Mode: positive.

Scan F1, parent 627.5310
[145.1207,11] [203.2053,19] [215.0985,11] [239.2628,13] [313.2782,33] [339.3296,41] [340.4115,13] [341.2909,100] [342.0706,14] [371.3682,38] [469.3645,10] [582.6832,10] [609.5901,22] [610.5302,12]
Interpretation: Ion formula C41H71O4+; adduct and structure open. A better scan would help confirm this. Much of the strong signal is not assigned to this ion. Retention 42.0 min.

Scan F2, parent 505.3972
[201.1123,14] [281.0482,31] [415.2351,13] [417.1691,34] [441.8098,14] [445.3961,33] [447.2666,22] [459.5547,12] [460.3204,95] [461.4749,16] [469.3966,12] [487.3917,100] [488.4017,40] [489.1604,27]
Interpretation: Best ion formula, uncertain: C30H53N2O4+. Retention 45.4 min.

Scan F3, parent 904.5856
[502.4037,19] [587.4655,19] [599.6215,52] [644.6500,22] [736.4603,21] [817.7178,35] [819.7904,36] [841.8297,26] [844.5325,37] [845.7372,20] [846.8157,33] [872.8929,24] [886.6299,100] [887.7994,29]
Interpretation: Best ion formula, uncertain: C47H87NO13P+. Much of the strong signal is not assigned to this ion. Retention 46.5 min.

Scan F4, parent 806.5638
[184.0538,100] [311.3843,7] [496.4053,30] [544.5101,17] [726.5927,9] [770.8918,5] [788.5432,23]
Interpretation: Best ion formula, uncertain: C46H81NO8P+. This ion alone may not settle the call. Retention 48.7 min.

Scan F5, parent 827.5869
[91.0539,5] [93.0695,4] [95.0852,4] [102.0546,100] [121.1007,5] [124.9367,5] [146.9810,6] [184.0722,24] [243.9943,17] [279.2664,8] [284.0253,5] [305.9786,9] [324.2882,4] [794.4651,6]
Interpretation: Low-mass fragments fit 102.0546 C4H8NO2+, 91.0539 C7H7+. Retention 42.6 min.

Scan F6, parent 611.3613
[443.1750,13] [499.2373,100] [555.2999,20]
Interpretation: Best ion formula, uncertain: C40H52O3P+. Class: Benzene and substituted derivatives. Retention 42.7 min.
Ranked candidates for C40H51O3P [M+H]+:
  CC(C)(C)c1ccc(OP(Oc2ccc(-c3ccccc3)cc2)Oc2ccc(C(C)(C)C)cc2C(C)(C)C)c(C(C)(C)C)c1 (in silico), p=0.10
  something else, p=0.90
Annotated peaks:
  443.1750: C28H28O3P+
  499.2373: C32H36O3P+
  555.2999: C36H44O3P+ (C4H8 lost)

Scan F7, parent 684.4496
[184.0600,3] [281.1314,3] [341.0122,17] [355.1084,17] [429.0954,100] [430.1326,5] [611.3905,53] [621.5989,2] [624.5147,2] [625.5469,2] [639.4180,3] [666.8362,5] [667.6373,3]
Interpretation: Reads as siloxane background ion. A better scan would help confirm this. Retention 41.4 min.

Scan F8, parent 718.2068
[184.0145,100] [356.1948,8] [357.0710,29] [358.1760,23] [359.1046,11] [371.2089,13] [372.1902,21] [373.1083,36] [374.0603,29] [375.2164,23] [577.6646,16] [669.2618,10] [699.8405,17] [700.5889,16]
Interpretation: Formula candidates: C35H37NNaO14+ (69% of fragment height). Retention 45.4 min.

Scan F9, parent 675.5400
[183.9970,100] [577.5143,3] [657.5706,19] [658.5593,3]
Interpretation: Best ion formula, uncertain: C37H76N2O6P+. A better scan would help confirm this. Much of the strong signal is not assigned to this ion. Retention 40.6 min.

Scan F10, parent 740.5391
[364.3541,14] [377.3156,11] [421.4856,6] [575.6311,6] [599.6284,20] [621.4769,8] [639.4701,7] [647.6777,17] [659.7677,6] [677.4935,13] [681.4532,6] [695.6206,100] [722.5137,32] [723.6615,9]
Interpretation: Best ion formula, uncertain: C38H79NO10P+. Much of the strong signal is not assigned to this ion. Retention 43.4 min.

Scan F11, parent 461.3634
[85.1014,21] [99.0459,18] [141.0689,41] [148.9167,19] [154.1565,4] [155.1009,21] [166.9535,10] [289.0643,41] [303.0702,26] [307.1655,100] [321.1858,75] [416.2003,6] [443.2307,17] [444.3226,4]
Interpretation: Low-mass fragments fit 141.0689 C11H9+, 85.1014 C6H13+. Retention 39.7 min.

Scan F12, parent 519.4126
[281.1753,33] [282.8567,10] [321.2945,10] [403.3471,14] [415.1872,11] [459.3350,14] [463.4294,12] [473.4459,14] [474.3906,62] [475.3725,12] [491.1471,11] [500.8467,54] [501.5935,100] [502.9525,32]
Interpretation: Best ion formula, uncertain: C31H55N2O4+. This ion alone may not settle the call. Much of the strong signal is not assigned to this ion. Retention 42.4 min.

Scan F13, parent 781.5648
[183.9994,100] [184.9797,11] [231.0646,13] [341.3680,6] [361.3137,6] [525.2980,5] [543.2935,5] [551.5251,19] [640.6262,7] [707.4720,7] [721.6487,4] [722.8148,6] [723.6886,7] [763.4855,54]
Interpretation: Tentatively the lipid PS 34:0 (C40H78NO10P, [M+NH4]+). Retention 42.7 min.
Annotated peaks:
  183.9994: C3H7NO6P+
  231.0646: C13H11O4+

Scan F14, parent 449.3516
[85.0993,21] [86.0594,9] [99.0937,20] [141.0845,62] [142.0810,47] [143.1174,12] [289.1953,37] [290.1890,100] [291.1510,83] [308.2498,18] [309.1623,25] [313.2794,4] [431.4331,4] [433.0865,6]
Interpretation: Low-mass fragments fit 143.1174 C7H15N2O+, 86.0594 C4H8NO+. Retention 39.3 min.

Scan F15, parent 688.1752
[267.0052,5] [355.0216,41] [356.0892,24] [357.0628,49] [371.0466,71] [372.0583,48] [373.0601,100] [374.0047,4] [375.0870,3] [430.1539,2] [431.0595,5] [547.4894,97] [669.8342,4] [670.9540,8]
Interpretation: Reads as siloxane background ion. A better scan would help confirm this. Retention 45.2 min.

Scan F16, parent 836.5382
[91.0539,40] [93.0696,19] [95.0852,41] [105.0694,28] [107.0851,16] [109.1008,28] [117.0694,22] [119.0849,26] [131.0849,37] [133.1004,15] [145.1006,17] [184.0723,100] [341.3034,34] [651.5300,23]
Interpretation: C46H79NO10P+; most likely C46H78NO10P as [M+H]+. No structure assigned. Class: Glycerophospholipids. Retention 44.1 min.
Annotated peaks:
  91.0539: C7H7+
  93.0696: C7H9+
  95.0852: C7H11+
  105.0694: C8H9+
  107.0851: C8H11+
  109.1008: C8H13+
  117.0694: C9H9+
  119.0849: C9H11+
  131.0849: C10H11+
  133.1004: C10H13+
  145.1006: C11H13+
  184.0723: C5H15NO4P+
  341.3034: C21H41O3+

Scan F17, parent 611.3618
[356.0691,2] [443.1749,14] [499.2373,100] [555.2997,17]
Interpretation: Best ion formula, uncertain: C40H52O3P+. Class: Benzene and substituted derivatives. Retention 41.3 min.
Ranked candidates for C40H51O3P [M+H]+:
  CC(C)(C)c1ccc(OP(Oc2ccc(-c3ccccc3)cc2)Oc2ccc(C(C)(C)C)cc2C(C)(C)C)c(C(C)(C)C)c1 (in silico), p=0.10
  something else, p=0.90
Annotated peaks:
  443.1749: C28H28O3P+
  499.2373: C32H36O3P+
  555.2997: C36H44O3P+ (C4H8 lost)

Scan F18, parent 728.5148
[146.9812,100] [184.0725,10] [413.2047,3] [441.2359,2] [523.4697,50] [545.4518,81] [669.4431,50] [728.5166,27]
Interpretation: C38H76NNaO8P+; most likely C38H76NO8P as [M+Na]+. No structure assigned. Class: Glycerophospholipids. Retention 47.9 min.
Annotated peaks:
  146.9812: C2H5NaO4P+
  669.4431: C35H67NaO8P+ (C3H9N lost)
  728.5166: C38H76NNaO8P+ (precursor)

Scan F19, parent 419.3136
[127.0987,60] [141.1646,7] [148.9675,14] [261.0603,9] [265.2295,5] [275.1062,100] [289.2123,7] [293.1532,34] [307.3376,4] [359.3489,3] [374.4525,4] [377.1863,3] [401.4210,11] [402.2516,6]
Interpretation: Ion formula C26H43O4+; adduct and structure open. A better scan would help confirm this. Much of the strong signal is not assigned to this ion. Retention 42.1 min.

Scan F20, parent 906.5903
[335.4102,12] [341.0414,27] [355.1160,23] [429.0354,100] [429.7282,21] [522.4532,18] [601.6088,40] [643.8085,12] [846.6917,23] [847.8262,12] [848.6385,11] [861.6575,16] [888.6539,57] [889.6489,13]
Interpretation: Best ion formula, uncertain: C47H87NO13P+. The selected precursor is its M+2 isotope peak. Retention 45.8 min.

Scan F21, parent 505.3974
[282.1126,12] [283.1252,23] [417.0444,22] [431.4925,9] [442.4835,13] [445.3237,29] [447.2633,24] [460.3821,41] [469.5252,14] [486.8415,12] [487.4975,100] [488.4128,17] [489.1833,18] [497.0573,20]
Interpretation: Best ion formula, uncertain: C30H53N2O4+. A better scan would help confirm this. Much of the strong signal is not assigned to this ion. Retention 46.4 min.

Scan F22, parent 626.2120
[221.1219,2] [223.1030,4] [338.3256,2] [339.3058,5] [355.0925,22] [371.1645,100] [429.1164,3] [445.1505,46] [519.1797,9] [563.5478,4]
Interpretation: Reads as siloxane background ion. A better scan would help confirm this. Retention 46.5 min.

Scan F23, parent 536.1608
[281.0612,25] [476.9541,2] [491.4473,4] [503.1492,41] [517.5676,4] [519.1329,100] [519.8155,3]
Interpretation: Reads as siloxane background ion. A better scan would help confirm this. Retention 47.6 min.

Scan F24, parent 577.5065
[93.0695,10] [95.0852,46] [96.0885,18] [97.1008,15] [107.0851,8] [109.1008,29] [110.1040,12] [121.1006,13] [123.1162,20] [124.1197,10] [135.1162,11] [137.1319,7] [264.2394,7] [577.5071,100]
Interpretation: Low-mass fragments fit 137.1319 C10H17+, 135.1162 C10H15+, 123.1162 C9H15+, 121.1006 C9H13+, 109.1008 C8H13+, 107.0851 C8H11+, 97.1008 C7H13+, 95.0852 C7H11+, 93.0695 C7H9+. Formula candidates: C37H70O2P+ (69% of fragment height); C39H65N2O+ (69% of fragment height). Retention 38.2 min.

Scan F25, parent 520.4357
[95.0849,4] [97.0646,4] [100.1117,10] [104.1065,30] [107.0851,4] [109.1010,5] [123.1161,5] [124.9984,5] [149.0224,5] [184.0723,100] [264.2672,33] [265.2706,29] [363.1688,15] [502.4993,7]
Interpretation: Low-mass fragments fit 123.1161 C9H15+, 109.1010 C8H13+, 104.1065 C5H14NO+, 100.1117 C6H14N+. Formula candidates: C29H62NO4S+ (63% of fragment height). Retention 46.8 min.

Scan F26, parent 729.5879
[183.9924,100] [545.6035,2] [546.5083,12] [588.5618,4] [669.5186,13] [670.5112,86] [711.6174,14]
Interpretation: Best ion formula, uncertain: C41H82N2O6P+. A better scan would help confirm this. Retention 48.9 min.

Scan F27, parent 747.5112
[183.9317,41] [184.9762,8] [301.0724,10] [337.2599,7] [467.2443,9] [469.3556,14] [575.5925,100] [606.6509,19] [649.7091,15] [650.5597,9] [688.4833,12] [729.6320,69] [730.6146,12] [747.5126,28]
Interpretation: Best ion formula, uncertain: C40H76O10P+. A better scan would help confirm this. Much of the strong signal is not assigned to this ion. Retention 38.2 min.

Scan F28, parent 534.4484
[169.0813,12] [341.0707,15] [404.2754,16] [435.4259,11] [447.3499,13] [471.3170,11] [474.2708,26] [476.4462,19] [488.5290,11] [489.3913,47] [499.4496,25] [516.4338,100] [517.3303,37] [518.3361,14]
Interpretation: Best ion formula, uncertain: C33H60NO4+. Retention 40.6 min.

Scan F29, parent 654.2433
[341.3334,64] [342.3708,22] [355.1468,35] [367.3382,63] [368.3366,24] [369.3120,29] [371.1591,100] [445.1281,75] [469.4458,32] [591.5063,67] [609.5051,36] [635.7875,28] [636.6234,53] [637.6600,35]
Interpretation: Unknown. Retention 46.6 min.

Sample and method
Source: Mus musculus
Mass spectrometer: LTQ Orbitrap Velos Pro
Sample metadata: time: 2 days; method: lipidomics LC-MS/MS positive mode, LTQ Orbitrap Velos Pro; material: lung
Data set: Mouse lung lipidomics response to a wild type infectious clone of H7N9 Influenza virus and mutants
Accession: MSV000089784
